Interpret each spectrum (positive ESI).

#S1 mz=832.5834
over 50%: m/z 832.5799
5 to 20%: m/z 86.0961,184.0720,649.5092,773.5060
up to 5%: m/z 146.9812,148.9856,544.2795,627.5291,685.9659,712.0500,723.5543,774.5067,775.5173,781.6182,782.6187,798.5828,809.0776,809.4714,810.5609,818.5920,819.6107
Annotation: Probably PC 38:4, C46H84NO8P, as [M+Na]+. (p = 0.74). It comes off at 904 s.
Annotated peaks: m/z 832.5799 precursor; m/z 773.5060 C43H75NaO8P+ (C3H9N lost); m/z 146.9812 C2H5NaO4P+; m/z 86.0961 C5H12N+

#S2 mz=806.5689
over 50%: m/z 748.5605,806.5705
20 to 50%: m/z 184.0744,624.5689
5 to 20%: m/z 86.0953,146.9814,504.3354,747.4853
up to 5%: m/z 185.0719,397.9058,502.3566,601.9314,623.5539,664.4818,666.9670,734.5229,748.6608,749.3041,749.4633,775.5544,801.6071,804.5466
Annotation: Best ion formula, uncertain: C46H81NO8P+. Likely class: Glycerophospholipids. (p = 0.74). It comes off at 912 s.
Annotated peaks: m/z 806.5705 precursor; m/z 748.5605 C44H79NO6P+ (C2H2O2 lost); m/z 624.5689 C42H74NO2+; m/z 86.0953 C5H12N+

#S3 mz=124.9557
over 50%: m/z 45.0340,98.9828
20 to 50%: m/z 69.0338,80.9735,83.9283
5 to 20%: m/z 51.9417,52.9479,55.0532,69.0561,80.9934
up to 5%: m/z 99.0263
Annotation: Likely inorganic or metal-containing ion. (p = 0.80). It comes off at 913 s.

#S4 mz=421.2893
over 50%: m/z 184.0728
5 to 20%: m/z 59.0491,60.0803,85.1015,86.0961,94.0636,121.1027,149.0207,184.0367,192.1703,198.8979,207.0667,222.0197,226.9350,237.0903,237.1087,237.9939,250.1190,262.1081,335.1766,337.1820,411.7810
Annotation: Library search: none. No formula scored well. Low-mass fragments fit 86.0961 C5H12N+, 85.1015 C6H13+, 60.0803 C3H10N+, 59.0491 C3H7O+. It comes off at 918 s.

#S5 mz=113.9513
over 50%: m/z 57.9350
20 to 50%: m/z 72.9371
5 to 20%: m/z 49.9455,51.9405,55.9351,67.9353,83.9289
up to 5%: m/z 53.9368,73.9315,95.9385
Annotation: Likely inorganic or metal-containing ion. (p = 0.80). It comes off at 918 s.

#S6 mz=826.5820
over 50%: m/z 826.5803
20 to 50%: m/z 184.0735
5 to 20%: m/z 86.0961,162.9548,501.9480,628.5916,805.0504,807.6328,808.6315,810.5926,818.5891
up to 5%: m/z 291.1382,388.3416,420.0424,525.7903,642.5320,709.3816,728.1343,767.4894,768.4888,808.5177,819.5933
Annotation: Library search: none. No formula scored well. Low-mass fragments fit 86.0961 C5H12N+. It comes off at 919 s.

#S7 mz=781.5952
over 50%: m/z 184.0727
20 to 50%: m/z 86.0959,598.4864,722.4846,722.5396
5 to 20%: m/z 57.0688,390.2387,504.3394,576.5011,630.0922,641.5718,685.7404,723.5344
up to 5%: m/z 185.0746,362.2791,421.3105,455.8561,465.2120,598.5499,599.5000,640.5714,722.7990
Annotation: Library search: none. No formula scored well. Low-mass fragments fit 86.0959 C5H12N+, 57.0688 C4H9+. It comes off at 923 s.

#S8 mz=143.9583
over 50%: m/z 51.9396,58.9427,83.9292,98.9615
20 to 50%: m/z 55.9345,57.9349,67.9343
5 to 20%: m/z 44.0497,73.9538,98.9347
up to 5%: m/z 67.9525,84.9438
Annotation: Likely inorganic or metal-containing ion. (p = 0.80). It comes off at 925 s.

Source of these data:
Source: Homo sapiens
Mass spectrometer: 6545 Q-TOF LC/MS
Study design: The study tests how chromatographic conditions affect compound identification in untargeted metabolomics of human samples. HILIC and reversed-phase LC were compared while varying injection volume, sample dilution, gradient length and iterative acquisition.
Method: reversed-phase LC
Dose: 5 uL injection
Data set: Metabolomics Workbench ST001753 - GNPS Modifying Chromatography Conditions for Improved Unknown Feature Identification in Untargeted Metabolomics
Keywords: GNPS
